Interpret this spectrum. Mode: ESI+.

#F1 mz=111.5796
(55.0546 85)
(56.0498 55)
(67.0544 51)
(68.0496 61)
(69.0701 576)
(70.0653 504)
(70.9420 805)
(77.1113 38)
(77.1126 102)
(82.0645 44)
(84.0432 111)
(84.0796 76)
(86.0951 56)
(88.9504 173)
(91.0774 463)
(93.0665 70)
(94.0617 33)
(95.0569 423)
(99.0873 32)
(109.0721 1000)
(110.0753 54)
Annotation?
Not annotated. Eluted at 64 s.

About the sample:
Organism: Caenorhabditis elegans
Mass spectrometer: Q Exactive HF
Method: positive ion mode
Genotype: cest-33 mutant
Material: spent medium (exo-metabolome)
Data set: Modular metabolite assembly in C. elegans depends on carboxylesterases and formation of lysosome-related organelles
Keywords: metabolomics, C. elegans, carboxylesterase, biosynthesis, Lysosome related organelles, Gut granules
Repository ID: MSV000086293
